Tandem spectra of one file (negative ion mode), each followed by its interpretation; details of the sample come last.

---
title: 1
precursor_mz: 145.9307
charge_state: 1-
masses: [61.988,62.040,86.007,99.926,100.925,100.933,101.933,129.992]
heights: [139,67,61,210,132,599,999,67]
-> Reads as inorganic or metal-containing ion. RT 31 s. Collision energy 35.

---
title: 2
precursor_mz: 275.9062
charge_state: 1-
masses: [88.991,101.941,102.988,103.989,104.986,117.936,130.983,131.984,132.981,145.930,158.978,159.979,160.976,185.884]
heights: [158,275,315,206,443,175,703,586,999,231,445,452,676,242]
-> Reads as inorganic or metal-containing ion. RT 31 s. Collision energy 35.

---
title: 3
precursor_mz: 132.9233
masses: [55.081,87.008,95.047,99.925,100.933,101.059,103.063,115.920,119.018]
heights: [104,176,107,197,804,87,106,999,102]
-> Reads as inorganic or metal-containing ion. RT 33 s. Collision energy 35.

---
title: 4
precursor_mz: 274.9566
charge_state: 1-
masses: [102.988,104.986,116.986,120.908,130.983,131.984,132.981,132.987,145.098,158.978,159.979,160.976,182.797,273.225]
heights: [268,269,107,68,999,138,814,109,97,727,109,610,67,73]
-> Reads as inorganic or metal-containing ion. RT 32 s. Collision energy 35.

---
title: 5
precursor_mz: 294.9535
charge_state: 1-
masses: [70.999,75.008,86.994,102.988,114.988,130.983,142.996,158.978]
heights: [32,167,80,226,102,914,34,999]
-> Reads as inorganic or metal-containing ion. RT 34 s. Collision energy 35.

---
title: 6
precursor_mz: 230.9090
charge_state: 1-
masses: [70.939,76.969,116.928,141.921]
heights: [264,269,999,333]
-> Reads as inorganic or metal-containing ion. RT 32 s. Collision energy 35.

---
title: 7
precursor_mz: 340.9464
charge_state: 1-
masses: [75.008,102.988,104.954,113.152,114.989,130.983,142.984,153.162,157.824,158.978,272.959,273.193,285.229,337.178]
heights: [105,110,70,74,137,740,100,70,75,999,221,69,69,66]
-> Reads as inorganic or metal-containing ion. RT 33 s. Collision energy 35.

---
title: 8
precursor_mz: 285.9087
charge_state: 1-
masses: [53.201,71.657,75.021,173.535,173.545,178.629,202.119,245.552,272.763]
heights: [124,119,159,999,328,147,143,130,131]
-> Reads as inorganic or metal-containing ion. A better scan would help confirm this. RT 32 s. Collision energy 35.

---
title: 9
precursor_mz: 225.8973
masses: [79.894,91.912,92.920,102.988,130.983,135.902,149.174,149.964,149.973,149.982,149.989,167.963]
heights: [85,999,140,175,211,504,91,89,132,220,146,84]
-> Reads as inorganic or metal-containing ion. RT 31 s. Collision energy 35.

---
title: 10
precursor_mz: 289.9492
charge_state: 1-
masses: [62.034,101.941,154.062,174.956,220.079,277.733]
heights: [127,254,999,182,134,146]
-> Reads as inorganic or metal-containing ion. A better scan would help confirm this. The spectrum may be mixed. RT 32 s. Collision energy 35.

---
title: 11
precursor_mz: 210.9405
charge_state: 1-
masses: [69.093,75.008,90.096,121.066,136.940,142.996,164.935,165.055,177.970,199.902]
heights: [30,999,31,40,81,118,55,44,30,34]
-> Reads as inorganic or metal-containing ion. A better scan would help confirm this. RT 33 s. Collision energy 35.

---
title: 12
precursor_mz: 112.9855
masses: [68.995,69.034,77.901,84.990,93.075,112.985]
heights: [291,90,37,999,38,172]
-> Likely Trifluoroacetic acid, O=C(O)C(F)(F)F (C2HF3O2, [M-H]-). RT 34 s. Collision energy 35.
Peaks: 112.985 C2F3O2- precursor; 84.990 CF3O- loss of CO; 68.995 CF3- loss of CO2
Chance of each structure for C2HF3O2 [M-H]-: Trifluoroacetic acid, O=C(O)C(F)(F)F: 0.75; other: 0.25

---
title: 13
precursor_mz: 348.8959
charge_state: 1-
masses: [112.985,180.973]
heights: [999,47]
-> Likely salt cluster ion: C5H3O8F3NaK2-. RT 36 s. Collision energy 35.

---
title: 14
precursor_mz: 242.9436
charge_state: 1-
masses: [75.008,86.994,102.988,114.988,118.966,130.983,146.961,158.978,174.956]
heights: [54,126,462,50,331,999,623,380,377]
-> Reads as inorganic or metal-containing ion. RT 34 s. Collision energy 35.

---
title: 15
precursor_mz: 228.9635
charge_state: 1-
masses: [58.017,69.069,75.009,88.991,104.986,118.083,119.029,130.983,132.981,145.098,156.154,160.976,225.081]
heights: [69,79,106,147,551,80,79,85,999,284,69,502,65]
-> Reads as inorganic or metal-containing ion. RT 34 s. Collision energy 35.

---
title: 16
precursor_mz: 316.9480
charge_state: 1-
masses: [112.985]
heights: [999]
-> Likely salt cluster ion: C5HO6F6Na2-. RT 35 s. Collision energy 35.

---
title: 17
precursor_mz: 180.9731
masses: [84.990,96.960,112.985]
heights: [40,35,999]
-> Likely Trifluoroacetic acid, O=C(O)C(F)(F)F (C2HF3O2, [M-H+HCOONa]-). Another ion of the same compound would help confirm this. RT 34 s. Collision energy 35.
Peaks: 112.985 C2F3O2- loss of CHNaO2; 84.990 CF3O- loss of C2HNaO3

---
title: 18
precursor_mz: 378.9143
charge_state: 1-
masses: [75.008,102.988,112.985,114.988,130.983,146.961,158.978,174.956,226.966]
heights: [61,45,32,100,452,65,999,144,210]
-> Reads as inorganic or metal-containing ion. RT 35 s. Collision energy 35.

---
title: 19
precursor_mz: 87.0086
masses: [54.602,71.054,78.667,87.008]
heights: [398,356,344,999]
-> Ion formula probably C3H3O3-. Another ion of the same compound would help confirm this. Much of the strong signal is not assigned to this ion. RT 35 s. Collision energy 35.

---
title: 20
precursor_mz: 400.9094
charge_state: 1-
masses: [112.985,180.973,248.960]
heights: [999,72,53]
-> Likely salt cluster ion: C6O6F9NaK-. RT 35 s. Collision energy 35.

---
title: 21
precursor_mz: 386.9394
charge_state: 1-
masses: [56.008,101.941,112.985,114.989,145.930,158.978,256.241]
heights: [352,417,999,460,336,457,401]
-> Reads as inorganic or metal-containing ion. RT 32 s. Collision energy 35.

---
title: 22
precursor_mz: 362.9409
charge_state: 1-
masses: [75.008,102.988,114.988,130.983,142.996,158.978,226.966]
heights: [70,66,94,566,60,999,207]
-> Reads as inorganic or metal-containing ion. RT 34 s. Collision energy 35.

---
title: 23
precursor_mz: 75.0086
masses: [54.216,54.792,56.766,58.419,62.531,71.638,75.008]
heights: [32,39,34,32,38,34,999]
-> The ion is C2H3O3-. A better scan would help confirm this. RT 34 s. Collision energy 35.

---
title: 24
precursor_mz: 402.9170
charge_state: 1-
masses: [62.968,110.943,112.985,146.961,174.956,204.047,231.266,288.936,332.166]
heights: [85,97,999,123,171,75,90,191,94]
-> Reads as inorganic or metal-containing ion. RT 32 s. Collision energy 35.

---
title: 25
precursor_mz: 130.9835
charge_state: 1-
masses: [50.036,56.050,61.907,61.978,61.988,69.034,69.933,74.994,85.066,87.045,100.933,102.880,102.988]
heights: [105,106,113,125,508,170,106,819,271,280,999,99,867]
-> Losses from the precursor: CO to 102.988. Formula: undetermined. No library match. RT 31 s. Collision energy 35.

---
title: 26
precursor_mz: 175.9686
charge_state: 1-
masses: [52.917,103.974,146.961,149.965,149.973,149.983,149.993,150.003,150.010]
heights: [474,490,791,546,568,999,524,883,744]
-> Reads as inorganic or metal-containing ion. A better scan would help confirm this. The spectrum may be mixed. RT 33 s. Collision energy 35.

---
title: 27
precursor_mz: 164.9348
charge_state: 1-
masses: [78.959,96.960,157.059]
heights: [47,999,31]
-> Reads as inorganic or metal-containing ion. The spectrum may be mixed. RT 33 s. Collision energy 35.

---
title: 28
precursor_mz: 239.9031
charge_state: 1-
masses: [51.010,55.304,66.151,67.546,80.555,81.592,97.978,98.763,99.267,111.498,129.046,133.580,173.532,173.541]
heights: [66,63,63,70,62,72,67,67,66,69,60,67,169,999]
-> Likely iron adduct ion: FeC3H4O7S-. A better scan would help confirm this. RT 32 s. Collision energy 35.

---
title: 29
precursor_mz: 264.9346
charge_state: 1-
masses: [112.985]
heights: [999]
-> Likely salt cluster ion: C4H4O8Na2K-. RT 35 s. Collision energy 35.

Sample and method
Source: Homo sapiens
Instrument: Thermo Fusion Tribrid Orbitrap
Run details: material: colon biopsy; clinical group: ulcerative colitis; treatment: after FMT-AID; factor: Post-FMT; chromatography: Reversed phase; ACQUITY UPLC CSH C18 (100 x 1 mm, 1.7 um)
Dataset: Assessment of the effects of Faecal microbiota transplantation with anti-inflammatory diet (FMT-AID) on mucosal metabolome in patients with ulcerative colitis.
